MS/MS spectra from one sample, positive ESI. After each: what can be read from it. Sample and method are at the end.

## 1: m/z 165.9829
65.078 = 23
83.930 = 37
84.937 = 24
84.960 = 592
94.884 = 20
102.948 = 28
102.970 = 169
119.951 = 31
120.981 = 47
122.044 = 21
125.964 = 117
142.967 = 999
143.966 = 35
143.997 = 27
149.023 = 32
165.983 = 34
Likely inorganic or metal-containing ion. Eluted at 0.1 min.

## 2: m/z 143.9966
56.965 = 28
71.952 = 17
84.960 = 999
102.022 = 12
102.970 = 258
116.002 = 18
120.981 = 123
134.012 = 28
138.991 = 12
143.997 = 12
Likely calcium adduct ion: CaC4H5N2Na+. Eluted at 0.2 min.

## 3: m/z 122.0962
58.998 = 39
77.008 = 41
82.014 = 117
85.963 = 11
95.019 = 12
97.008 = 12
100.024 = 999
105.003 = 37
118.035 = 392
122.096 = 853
Tentative composition C8H12N+. Some main peaks are unassigned, so the spectrum may be mixed. Eluted at 0.2 min.

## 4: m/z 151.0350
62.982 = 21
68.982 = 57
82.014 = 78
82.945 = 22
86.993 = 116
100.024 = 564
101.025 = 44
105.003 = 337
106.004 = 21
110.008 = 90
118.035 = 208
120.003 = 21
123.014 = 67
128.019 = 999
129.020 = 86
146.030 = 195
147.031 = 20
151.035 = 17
Likely magnesium adduct ion: MgC5H7N2O2+. Eluted at 0.2 min.

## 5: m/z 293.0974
60.056 = 66
70.065 = 35
74.060 = 11
80.948 = 25
86.060 = 40 (C4H8NO+)
88.039 = 15
90.977 = 12
96.922 = 61
98.919 = 81
102.055 = 12
114.055 = 38
116.071 = 45 (C5H10NO2+)
118.086 = 999 (C5H12NO2+)
119.090 = 77
130.097 = 12
132.065 = 374 (C5H10NO3+)
140.068 = 261
158.092 = 15
160.060 = 623 (C6H10NO4+ (*CCN(CC(=O)O)CC(=O)O))
161.064 = 12
164.920 = 43
175.119 = 480
176.123 = 58
293.097 = 39 (precursor)
Likely EDTA, O=C(O)CN(CCN(CC(=O)O)CC(=O)O)CC(=O)O (C10H16N2O8, [M+H]+). Eluted at 0.2 min.
Possible structures for C10H16N2O8 [M+H]+ (probability): EDTA, O=C(O)CN(CCN(CC(=O)O)CC(=O)O)CC(=O)O: 0.77; O=CC(O)N(CCN(CC(=O)O)CC(=O)O)CC(=O)O: 0.04; O=COCN(CCN(COC=O)CC(=O)O)CC(=O)O: 0.03; other: 0.16

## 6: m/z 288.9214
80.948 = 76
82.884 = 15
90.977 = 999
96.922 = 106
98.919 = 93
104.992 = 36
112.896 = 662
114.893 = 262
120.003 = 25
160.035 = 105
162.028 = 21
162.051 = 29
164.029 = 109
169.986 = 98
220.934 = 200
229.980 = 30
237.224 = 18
Likely inorganic or metal-containing ion. Eluted at 0.2 min.

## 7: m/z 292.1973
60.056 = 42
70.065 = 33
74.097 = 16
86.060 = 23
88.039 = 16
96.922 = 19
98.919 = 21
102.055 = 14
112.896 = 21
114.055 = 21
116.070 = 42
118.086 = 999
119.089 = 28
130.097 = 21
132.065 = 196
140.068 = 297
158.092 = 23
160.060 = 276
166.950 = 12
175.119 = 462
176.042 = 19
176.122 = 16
No formula scored well. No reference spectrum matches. Eluted at 0.3 min.

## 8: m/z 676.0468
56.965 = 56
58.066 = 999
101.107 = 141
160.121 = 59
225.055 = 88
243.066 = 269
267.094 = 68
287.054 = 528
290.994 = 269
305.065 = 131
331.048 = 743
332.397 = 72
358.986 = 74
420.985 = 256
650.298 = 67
Small ions: 101.107 C5H13N2+, 58.066 C3H8N+. No formula scored well. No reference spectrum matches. Eluted at 0.4 min.

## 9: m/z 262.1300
56.050 = 21
60.081 = 110 (C3H10N+)
69.034 = 41 (C4H5O+)
72.081 = 248 (C4H10N+)
84.081 = 114 (C5H10N+)
85.028 = 999 (C4H5O2+)
97.028 = 81 (C5H5O2+)
102.055 = 19
102.091 = 57 (C5H12NO+)
103.039 = 38
112.039 = 19
118.086 = 177 (C5H12NO2+)
127.039 = 74 (C6H7O3+)
130.050 = 157 (C5H8NO3+)
130.086 = 318 (C6H12NO2+)
143.058 = 46
144.102 = 39
145.049 = 188 (C6H9O4+)
150.091 = 35
160.060 = 34
161.068 = 44
185.081 = 32
196.097 = 45 (C10H14NO3+ loss of CH6O3)
198.112 = 134 (C10H16NO3+ loss of CH2O2 + H2O)
216.123 = 400 (C10H18NO4+ loss of CH2O2)
234.134 = 48 (C10H20NO5+ loss of CO)
244.118 = 329 (C11H18NO5+ loss of H2O)
262.128 = 343 (precursor)
Tentative composition C11H20NO6+. Eluted at 0.4 min.

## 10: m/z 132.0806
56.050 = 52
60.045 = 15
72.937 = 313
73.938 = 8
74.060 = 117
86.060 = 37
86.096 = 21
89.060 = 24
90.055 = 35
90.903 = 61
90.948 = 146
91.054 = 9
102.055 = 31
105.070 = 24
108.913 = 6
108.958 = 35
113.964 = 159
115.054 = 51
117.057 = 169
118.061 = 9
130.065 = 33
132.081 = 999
The ion is C9H10N+. Eluted at 0.9 min.

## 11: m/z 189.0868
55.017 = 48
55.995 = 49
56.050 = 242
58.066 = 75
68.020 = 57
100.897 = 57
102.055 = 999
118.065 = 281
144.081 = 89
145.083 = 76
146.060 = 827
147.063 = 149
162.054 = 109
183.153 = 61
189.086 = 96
The ion is C7H13N2O4+. This scan alone may not settle the call. Eluted at 1.6 min.

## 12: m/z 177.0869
56.050 = 150 (C3H6N+)
58.066 = 93 (C3H8N+)
62.941 = 50
64.062 = 47
72.021 = 57
91.054 = 81
102.055 = 999 (C4H8NO2+ (*CCNCC(=O)O))
119.049 = 278
172.953 = 153
177.089 = 76 (precursor)
Likely Ethylenediaminediacetic acid, O=C(O)CNCCNCC(=O)O (C6H12N2O4, [M+H]+). Likely class: Carboxylic acids and derivatives. Eluted at 2.5 min.
Possible structures for C6H12N2O4 [M+H]+ (probability): Ethylenediaminediacetic acid, O=C(O)CNCCNCC(=O)O: 0.82; other: 0.18

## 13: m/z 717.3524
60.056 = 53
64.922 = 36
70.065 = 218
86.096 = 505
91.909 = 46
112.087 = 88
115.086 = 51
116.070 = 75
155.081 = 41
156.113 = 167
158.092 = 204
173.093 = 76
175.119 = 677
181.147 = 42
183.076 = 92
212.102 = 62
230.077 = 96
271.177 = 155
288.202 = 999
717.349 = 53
Small ions: 158.092 C6H12N3O2+, 156.113 C7H14N3O+, 116.070 C5H10NO2+, 112.087 C5H10N3+, 86.096 C5H12N+, 70.065 C4H8N+. Possible markers: 86.096 (leucine or isoleucine immonium), 70.065 (proline immonium). No formula scored well. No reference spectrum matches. Eluted at 3.0 min.

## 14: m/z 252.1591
73.052 = 32
192.138 = 124 (C12H18NO+ loss of C2H4O2)
220.133 = 999 (C13H18NO2+ loss of CH4O)
221.137 = 48
229.927 = 52
252.159 = 948 (precursor)
C14H22NO3+; most likely C14H21NO3 as [M+H]+. No structure assigned. Eluted at 3.2 min.
Possible structures for C14H21NO3 [M+H]+ (probability): COC(=O)CCCCC1=CC(=O)CC2CCCN12: 0.04; COC(=O)C1C(=O)C=C(N2CCCC2)CC1(C)C: 0.04; COC(=O)CC12CCCN3CCC(C(=O)CC1)C32: 0.03; COC(=O)C1C(=O)C=C(N2CCCCC2)CC1C (in silico): 0.03; other: 0.86

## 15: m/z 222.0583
79.026 = 61
87.094 = 59
105.116 = 65
116.946 = 76
119.049 = 86 (C8H7O+)
134.012 = 100
204.048 = 999 (C11H10NOS+ loss of H2O)
222.058 = 490 (precursor)
C11H12NO2S+; most likely C11H11NO2S as [M+H]+. No structure assigned. Eluted at 3.4 min.
Possible structures for C11H11NO2S [M+H]+ (probability): [2-(4-methoxyphenyl)-1,3-thiazol-4-yl]methanol, COc1ccc(-c2nc(CO)cs2)cc1: 0.11; other: 0.89

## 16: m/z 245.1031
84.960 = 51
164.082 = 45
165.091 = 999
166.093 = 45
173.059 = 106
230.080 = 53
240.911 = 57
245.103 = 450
Tentative formulas, best first: C12H13N4O2+ (64% of fragment height). The first would be C12H12N4O2 as [M+H]+. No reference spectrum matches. Eluted at 3.6 min.

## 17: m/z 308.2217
79.948 = 7
80.948 = 7
104.141 = 7
104.910 = 6
150.909 = 8
179.131 = 10
262.216 = 28 (C17H28NO+ loss of CH2O2)
286.131 = 8
290.179 = 12
290.211 = 328 (C18H28NO2+ loss of H2O)
291.215 = 54
308.222 = 999 (precursor)
The ion is C18H30NO3+. This scan alone may not settle the call. Eluted at 3.9 min.
Possible structures for C18H29NO3 [M+H]+ (probability): O=C(O)CC1(CN2CC3(CCCCC3)CC2=O)CCCCC1: 0.15; other: 0.85

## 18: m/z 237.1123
135.080 = 252 (C9H11O+)
149.096 = 110 (C10H13O+ loss of C3H4O3)
172.952 = 19
177.091 = 52 (C11H13O2+ loss of C2H4O2)
191.107 = 24
193.086 = 18
195.102 = 999 (C11H15O3+ loss of C2H2O)
196.105 = 32
237.112 = 60 (precursor)
C13H17O4+; most likely C13H16O4 as [M+H]+. No structure assigned. Eluted at 4.1 min.

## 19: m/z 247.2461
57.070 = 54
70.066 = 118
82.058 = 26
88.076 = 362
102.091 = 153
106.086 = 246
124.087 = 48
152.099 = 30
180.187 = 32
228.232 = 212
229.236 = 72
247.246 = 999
No formula scored well. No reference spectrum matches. Eluted at 4.3 min.

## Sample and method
Species: Rattus norvegicus
Mass spectrometer: Q Exactive
Preparation in this study: Plasma extracted with methanol-water (4:1); reverse-phase C18 LC-MS/MS, positive electrospray, Q Exactive.
This injection: material: blood plasma; extract: methanol-water (4:1); time: day 60; light cycle: circadian disruption; method: C18 reverse phase, positive mode, Q Exactive; treatment: prebiotic diet; strain: Sprague-Dawley; latitude and longitude as deposited: 40.10 N, 102.50 W
Data set: ONR Primary - Rat - plasma
